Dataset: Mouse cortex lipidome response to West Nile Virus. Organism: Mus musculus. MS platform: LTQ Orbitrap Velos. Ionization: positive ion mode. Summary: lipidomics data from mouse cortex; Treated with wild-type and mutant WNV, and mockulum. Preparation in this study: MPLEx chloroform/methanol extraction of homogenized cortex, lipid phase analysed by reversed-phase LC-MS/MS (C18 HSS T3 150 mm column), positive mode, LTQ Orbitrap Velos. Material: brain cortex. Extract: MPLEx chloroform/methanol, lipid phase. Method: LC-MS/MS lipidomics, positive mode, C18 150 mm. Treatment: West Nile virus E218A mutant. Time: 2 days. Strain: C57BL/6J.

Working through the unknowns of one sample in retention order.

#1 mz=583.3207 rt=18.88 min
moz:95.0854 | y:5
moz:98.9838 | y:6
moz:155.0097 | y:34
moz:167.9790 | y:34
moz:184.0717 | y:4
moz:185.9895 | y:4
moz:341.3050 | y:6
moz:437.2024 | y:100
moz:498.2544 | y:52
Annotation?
Ion formula probably C27H52O11P+. This scan alone may not settle the call.

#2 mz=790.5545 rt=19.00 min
moz:183.9904 | y:5
moz:465.3014 | y:5
moz:496.4320 | y:4
moz:520.1164 | y:5
moz:558.6078 | y:6
moz:587.3748 | y:6
moz:605.6202 | y:100 | id:C41H81O2+ (loss of CNO8P)
moz:685.3964 | y:5
moz:690.5116 | y:12
moz:692.3770 | y:6
moz:703.4579 | y:19
moz:709.9617 | y:8
moz:745.5592 | y:5
moz:747.5607 | y:6
moz:754.4724 | y:5
moz:772.4629 | y:36
moz:773.5453 | y:10
moz:781.5197 | y:6
Annotation?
Ion formula probably C42H81NO10P+.

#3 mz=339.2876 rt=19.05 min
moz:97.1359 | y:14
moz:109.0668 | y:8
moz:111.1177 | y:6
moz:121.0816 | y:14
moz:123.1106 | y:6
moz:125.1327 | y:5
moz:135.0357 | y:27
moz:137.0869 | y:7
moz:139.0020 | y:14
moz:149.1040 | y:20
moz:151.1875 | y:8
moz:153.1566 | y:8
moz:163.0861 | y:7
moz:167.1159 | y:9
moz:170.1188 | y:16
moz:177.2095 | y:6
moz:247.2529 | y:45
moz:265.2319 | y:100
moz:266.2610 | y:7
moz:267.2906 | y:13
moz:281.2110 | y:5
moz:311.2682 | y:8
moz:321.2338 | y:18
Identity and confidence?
Ion formula C21H39O3+; adduct and structure open. This scan alone may not settle the call. Much of the strong signal is not assigned to this ion.

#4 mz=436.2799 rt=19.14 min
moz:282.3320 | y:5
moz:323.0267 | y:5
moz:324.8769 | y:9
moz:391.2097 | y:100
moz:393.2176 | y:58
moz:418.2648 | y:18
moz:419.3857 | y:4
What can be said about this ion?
Ion formula C21H43NO6P+; adduct and structure open. This scan alone may not settle the call.

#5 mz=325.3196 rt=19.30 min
moz:125.0263 | y:6
moz:148.9301 | y:4
moz:177.1509 | y:5
moz:179.1214 | y:5
moz:192.9879 | y:6
moz:210.8610 | y:10
moz:217.1986 | y:4
moz:253.2510 | y:100 | id:C17H33O+ (loss of C3H8N2)
moz:262.0649 | y:4
moz:267.1694 | y:7
moz:280.2945 | y:5
moz:289.1017 | y:8
moz:298.3235 | y:9
moz:307.2821 | y:30
moz:308.2413 | y:8
moz:309.3027 | y:4
Identity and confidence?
Ion formula probably C20H41N2O+. This scan alone may not settle the call.

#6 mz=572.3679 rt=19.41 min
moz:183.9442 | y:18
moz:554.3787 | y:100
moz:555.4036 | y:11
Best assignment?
Ion formula C30H55NO7P+; adduct and structure open. This scan alone may not settle the call. Much of the strong signal is not assigned to this ion.

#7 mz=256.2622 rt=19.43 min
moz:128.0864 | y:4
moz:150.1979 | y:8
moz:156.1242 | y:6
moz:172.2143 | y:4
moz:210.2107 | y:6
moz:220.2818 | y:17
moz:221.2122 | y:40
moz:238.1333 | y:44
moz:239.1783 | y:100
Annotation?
Ion formula probably C16H34NO+. Much of the strong signal is not assigned to this ion.

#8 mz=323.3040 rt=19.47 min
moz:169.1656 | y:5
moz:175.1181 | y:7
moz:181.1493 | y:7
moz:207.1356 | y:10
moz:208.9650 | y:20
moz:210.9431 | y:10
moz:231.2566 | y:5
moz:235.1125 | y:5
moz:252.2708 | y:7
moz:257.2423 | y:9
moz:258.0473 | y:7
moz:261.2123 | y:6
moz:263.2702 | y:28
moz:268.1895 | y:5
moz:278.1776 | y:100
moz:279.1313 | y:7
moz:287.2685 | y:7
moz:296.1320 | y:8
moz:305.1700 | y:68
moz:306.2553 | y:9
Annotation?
Ion formula probably C20H39N2O+. This scan alone may not settle the call. Much of the strong signal is not assigned to this ion.

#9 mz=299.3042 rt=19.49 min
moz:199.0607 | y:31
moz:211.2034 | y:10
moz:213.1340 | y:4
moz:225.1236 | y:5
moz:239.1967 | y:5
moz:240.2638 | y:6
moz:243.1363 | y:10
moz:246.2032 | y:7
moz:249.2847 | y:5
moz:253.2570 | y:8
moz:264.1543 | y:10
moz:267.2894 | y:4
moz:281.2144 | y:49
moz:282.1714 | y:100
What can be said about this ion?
Ion formula probably C18H39N2O+. This scan alone may not settle the call. Much of the strong signal is not assigned to this ion.

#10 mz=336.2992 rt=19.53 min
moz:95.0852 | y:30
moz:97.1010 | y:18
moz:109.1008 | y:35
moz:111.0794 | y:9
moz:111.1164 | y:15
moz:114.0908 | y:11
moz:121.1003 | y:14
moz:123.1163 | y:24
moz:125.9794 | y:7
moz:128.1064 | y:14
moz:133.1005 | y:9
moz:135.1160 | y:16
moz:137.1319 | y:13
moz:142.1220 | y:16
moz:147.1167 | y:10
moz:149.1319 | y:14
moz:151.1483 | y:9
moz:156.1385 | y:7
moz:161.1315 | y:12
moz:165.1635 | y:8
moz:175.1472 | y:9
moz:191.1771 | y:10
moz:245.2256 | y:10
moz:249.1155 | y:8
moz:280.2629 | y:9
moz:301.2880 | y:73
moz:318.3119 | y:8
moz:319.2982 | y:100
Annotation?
Small ions: 165.1635 C12H21+, 161.1315 C12H17+, 151.1483 C11H19+, 149.1319 C11H17+, 147.1167 C11H15+, 142.1220 C8H16NO+, 137.1319 C10H17+, 135.1160 C10H15+, 133.1005 C10H13+, 128.1064 C7H14NO+, 123.1163 C9H15+, 121.1003 C9H13+, 114.0908 C6H12NO+, 111.1164 C8H15+, 109.1008 C8H13+, 97.1010 C7H13+, 95.0852 C7H11+. No confident formula. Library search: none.

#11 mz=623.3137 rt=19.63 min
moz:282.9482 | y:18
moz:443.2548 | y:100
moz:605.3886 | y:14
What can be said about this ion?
Ion formula C27H53NaO12P+; adduct and structure open. This scan alone may not settle the call.

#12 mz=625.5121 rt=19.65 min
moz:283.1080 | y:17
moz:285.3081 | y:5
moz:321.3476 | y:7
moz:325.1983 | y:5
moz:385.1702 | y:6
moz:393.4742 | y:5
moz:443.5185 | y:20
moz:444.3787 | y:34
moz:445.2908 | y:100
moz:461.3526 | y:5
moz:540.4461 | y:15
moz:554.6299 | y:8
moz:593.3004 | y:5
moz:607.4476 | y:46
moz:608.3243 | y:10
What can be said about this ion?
Ion formula probably C36H69N2O6+. Another ion of the same compound would help confirm this.

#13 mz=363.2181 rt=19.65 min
moz:125.0148 | y:6 | id:C7H6Cl+
moz:142.1584 | y:20 | id:C9H20N+
moz:166.0413 | y:7 | id:C9H9ClN+ (loss of C12H23NO)
moz:177.0458 | y:13 | id:C11H10Cl+ (loss of C10H22N2O)
moz:179.0614 | y:11 | id:C11H12Cl+ (loss of C10H20N2O)
moz:192.1740 | y:5 | id:C13H22N+ (loss of C8H10ClNO)
moz:194.0723 | y:5 | id:C11H13ClN+ (loss of C10H19NO)
moz:204.0566 | y:76 | id:C12H11ClN+ (loss of C9H21NO)
moz:205.0406 | y:6 | id:C12H10ClO+ (loss of C9H22N2)
moz:221.0830 | y:9 | id:C12H14ClN2+ (loss of C9H18O)
moz:222.0672 | y:75 | id:C12H13ClNO+ (loss of C9H19N)
moz:328.1814 | y:10 | id:C21H27ClN+ (loss of H2O + NH3)
moz:345.2078 | y:100 | id:C21H30ClN2+ (loss of H2O)
moz:363.2194 | y:6 | id:precursor
What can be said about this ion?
Likely formula C21H31ClN2O ([M+H]+, ion C21H32ClN2O+).

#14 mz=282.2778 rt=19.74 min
moz:95.0854 | y:9 | id:C7H11+ (loss of C11H25NO)
moz:97.0646 | y:4 | id:C6H9O+ (loss of C12H27N)
moz:97.1010 | y:12 | id:C7H13+ (loss of C11H23NO)
moz:100.0755 | y:5 | id:C5H10NO+ (loss of C13H26)
moz:107.0853 | y:3 | id:C8H11+ (loss of C10H25NO)
moz:109.1009 | y:7 | id:C8H13+ (loss of C10H23NO)
moz:111.0802 | y:5 | id:C7H11O+ (loss of C11H25N)
moz:111.1167 | y:10 | id:C8H15+ (loss of C10H21NO)
moz:114.0911 | y:10 | id:C6H12NO+ (loss of C12H24)
moz:121.1009 | y:8 | id:C9H13+ (loss of C9H23NO)
moz:123.1166 | y:5 | id:C9H15+ (loss of C9H21NO)
moz:125.0958 | y:4 | id:C8H13O+ (loss of C10H23N)
moz:125.1322 | y:3 | id:C9H17+ (loss of C9H19NO)
moz:128.1067 | y:8 | id:C7H14NO+ (loss of C11H22)
moz:135.1165 | y:12 | id:C10H15+ (loss of C8H21NO)
moz:139.1113 | y:5 | id:C9H15O+ (loss of C9H21N)
moz:142.1222 | y:6 | id:C8H16NO+ (loss of C10H20)
moz:149.1321 | y:10 | id:C11H17+ (loss of C7H19NO)
moz:153.1270 | y:3 | id:C10H17O+ (loss of C8H19N)
moz:156.1379 | y:4 | id:C9H18NO+ (loss of C9H18)
moz:163.1477 | y:7
moz:170.1534 | y:4 | id:C10H20NO+ (loss of C8H16)
moz:177.1634 | y:5
moz:191.1789 | y:4
moz:247.2414 | y:31 | id:C18H31+ (loss of H2O + NH3)
moz:264.2679 | y:4 | id:C18H34N+ (loss of H2O)
moz:265.2520 | y:27 | id:C18H33O+ (loss of NH3)
moz:282.2785 | y:100 | id:precursor
Which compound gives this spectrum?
A weak lead: FA 18:1 amide, C18H35NO, [M+H]+.

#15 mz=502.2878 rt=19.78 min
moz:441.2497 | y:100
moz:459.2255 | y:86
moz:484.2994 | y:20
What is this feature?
Ion formula C23H46NNaO7P+; adduct and structure open. This scan alone may not settle the call. Much of the strong signal is not assigned to this ion.
